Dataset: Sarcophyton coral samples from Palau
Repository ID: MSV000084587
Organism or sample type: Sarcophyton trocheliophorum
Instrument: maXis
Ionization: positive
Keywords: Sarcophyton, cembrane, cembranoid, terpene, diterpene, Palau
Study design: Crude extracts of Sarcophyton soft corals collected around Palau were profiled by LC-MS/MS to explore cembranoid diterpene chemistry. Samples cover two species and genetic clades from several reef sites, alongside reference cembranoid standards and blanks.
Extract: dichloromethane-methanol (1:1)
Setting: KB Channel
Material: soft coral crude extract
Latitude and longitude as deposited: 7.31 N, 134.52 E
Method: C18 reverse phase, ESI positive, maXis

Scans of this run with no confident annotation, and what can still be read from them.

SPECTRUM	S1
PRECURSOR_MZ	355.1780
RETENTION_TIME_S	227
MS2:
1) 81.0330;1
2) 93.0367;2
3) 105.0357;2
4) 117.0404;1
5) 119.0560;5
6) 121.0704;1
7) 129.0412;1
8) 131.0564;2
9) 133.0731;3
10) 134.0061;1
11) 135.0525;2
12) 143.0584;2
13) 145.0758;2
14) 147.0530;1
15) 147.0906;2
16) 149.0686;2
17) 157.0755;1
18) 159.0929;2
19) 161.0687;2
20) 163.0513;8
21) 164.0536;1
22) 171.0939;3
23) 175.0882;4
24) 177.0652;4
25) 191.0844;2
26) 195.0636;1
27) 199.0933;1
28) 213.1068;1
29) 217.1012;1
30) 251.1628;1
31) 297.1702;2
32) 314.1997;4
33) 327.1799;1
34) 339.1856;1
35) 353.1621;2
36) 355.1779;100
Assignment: Fragments with one fitting formula: 145.0758 C9H9N2+.

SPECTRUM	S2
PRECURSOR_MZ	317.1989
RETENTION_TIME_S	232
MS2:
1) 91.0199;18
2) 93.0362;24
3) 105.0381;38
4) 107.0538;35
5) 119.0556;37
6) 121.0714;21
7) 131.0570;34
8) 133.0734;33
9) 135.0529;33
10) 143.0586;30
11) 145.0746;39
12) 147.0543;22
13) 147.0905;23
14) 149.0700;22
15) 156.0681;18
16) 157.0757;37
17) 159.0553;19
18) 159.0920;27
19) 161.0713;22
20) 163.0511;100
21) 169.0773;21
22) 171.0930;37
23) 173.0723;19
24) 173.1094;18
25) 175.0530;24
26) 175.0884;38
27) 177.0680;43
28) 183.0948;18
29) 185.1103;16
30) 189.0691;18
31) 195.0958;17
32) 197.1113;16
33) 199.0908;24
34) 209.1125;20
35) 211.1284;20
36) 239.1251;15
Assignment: No annotation.

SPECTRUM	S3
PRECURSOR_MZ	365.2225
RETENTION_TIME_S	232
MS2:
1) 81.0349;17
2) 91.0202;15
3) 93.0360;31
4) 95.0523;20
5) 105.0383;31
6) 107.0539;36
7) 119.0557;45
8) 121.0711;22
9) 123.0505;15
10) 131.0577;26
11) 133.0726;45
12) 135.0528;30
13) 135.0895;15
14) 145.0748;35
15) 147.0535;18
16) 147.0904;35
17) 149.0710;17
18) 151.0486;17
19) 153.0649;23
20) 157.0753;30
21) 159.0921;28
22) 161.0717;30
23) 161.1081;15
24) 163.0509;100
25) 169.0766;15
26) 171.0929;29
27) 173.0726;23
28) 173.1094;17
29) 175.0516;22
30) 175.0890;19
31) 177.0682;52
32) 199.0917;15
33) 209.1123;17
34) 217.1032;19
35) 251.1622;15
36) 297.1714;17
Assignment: Fragments with one fitting formula: 169.0766 C11H9N2+.
